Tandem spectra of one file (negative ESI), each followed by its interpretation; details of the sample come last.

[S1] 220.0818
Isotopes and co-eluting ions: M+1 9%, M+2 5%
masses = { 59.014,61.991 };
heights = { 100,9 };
assignment = ["C2H3O2-",""]
Annotation: Ion C8H14NO6-, likely [M-H]- of C8H15NO6; structure open. (p = 0.80). Retention 264 s. Energy setting: 30.
Chance of each structure for C8H15NO6 [M-H]-: N-Acetyl-D-Mannosamine, CC(=O)NC(C=O)C(O)C(O)C(O)CO 11%; [(2R,4R,5R)-5-amino-2,4,6-trihydroxy-3-oxohexyl] acetate, CC(=O)OCC(O)C(=O)C(O)C(N)CO 3%; something else 86%

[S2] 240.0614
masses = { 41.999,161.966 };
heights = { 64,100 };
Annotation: Tentative composition C9H10N3O5-. This ion alone may not settle the call. Much of the strong signal is not assigned to this ion. Retention 264 s. Energy setting: 30.

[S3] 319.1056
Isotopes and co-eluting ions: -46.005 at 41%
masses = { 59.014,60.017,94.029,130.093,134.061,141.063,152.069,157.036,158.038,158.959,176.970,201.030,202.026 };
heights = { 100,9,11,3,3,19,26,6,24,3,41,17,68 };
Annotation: Likely metal adduct ion. (p = 0.56). Retention 265 s. Energy setting: 30.

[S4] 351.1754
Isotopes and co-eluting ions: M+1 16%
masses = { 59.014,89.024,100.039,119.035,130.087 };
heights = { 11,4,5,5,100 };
assignment = ["C2H3O2-","","C4H6NO2-","C4H7O4-","C6H12NO2-"]
Annotation: Tentative composition C14H27N2O8-. (p = 0.52). Retention 265 s. Energy setting: 30.

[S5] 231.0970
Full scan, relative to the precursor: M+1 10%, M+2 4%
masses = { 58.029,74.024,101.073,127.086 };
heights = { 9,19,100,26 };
assignment = ["C2H4NO-","C2H4NO2-","C4H9N2O-",""]
Annotation: Tentative composition C9H15N2O5-. (p = 0.69). Retention 266 s. Energy setting: 30.

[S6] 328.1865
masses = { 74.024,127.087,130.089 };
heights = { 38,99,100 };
assignment = ["C2H4NO2-","C6H11N2O-","C6H12NO2-"]
Annotation: Tentative composition C15H26N3O5-. (p = 0.52). Retention 266 s. Energy setting: 30.

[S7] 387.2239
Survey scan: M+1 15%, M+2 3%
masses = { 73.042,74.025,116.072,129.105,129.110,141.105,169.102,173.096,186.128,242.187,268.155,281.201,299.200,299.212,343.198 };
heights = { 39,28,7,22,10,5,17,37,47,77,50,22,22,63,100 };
assignment = ["C2H5N2O-","C2H4NO2-","C5H10NO2-","C6H13N2O-","","","C13H13-","C12H13O-","C13H16N-","C12H24N3O2-","C14H22NO4-","","C15H27N2O4- loss of C2H4N2O2","","C15H27N4O5- loss of C2H4O"]
Annotation: Tentative composition C17H31N4O6-. (p = 0.81). Retention 266 s. Energy setting: 30.
Chance of each structure for C17H32N4O6 [M-H]-: CC(N)C(=O)NC(C(=O)NC(C(=O)NC(C(=O)O)C(C)O)C(C)C)C(C)C 17%; CCC(C)C(NC(=O)C(N)C(C)O)C(=O)NC(C(=O)NCC(=O)O)C(C)C (in silico) 3%; something else 80%

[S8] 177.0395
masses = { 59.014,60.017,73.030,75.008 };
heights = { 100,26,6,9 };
assignment = ["C2H3O2-","","C3H5O2-","C2H3O3-"]
Annotation: Tentative composition C6H9O6-. (p = 0.68) The spectrum may be mixed. Retention 267 s. Energy setting: 30.

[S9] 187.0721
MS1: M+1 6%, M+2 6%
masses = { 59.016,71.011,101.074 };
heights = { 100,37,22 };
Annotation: Ion C7H11N2O4-, likely [M-H]- of C7H12N2O4; structure open. Much of the strong signal is not assigned to this ion. Retention 267 s. Energy setting: 30.

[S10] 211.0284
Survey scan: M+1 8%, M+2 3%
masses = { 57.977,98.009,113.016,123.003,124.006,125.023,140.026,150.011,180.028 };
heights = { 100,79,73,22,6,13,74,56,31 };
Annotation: Tentative composition C7H7N4O2S-. This scan alone may not settle the call. Much of the strong signal is not assigned to this ion. Retention 267 s. Energy setting: 30.

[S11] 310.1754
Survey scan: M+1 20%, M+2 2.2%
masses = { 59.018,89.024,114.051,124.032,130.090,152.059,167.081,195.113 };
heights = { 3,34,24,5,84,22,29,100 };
assignment = ["","C3H5O3-","","","","","","C10H15N2O2-"]
Annotation: Likely Val-pro-pro, CC(C)C(N)C(=O)N1CCCC1C(=O)N1CCCC1C(=O)O or a close isomer (C15H25N3O4, [M-H]-). (p = 0.74). Retention 267 s. Energy setting: 30.
Chance of each structure for C15H25N3O4 [M-H]-: Pro-Val-Pro, CC(C)C(NC(=O)C1CCCN1)C(=O)N1CCCC1C(=O)O 30%; Val-pro-pro, CC(C)C(N)C(=O)N1CCCC1C(=O)N1CCCC1C(=O)O 23%; something else 47%

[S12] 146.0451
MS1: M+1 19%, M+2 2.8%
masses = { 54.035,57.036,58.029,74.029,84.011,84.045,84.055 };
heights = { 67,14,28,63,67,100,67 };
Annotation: Small ions: 58.029 C2H4NO-, 57.036 C3H5O-, 54.035 C3H4N-. Retention 267 s. Energy setting: 30.

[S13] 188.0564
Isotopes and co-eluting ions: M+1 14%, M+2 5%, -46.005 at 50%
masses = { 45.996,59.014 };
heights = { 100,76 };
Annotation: The ion is C7H10NO5-. This ion alone may not settle the call. Much of the strong signal is not assigned to this ion. Retention 267 s. Energy setting: 30.

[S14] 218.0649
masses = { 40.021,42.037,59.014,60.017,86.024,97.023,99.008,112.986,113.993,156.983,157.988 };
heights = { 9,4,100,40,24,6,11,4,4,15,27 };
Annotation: Small ions: 86.024 C3H4NO2-, 59.014 C2H3O2-. The spectrum may be mixed. Retention 267 s. Energy setting: 30.

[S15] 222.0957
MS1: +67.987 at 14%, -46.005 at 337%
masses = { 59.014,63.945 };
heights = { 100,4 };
assignment = ["C2H3O2-",""]
Annotation: The ion is C8H16NO6-. This scan alone may not settle the call. (p = 0.95). Retention 267 s. Energy setting: 30.

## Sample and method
MS platform: ABI Sciex 6600 TripleTOF
Preparation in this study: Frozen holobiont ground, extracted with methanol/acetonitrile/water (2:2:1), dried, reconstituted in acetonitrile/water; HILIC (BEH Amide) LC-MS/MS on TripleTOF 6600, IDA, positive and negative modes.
Method: HILIC, negative mode
Run type: pooled QC
Sample metadata: sample source: holobiont; material: Holobiont; chromatography: HILIC; ACQUITY UPLC BEH Amide (100 x 2.1mm,1.7um)
Title: Lineage-Specific Thermal Tolerance Mechanisms in Stony and Soft Corals: Insights from Photophysiology and Metabolomics
Repository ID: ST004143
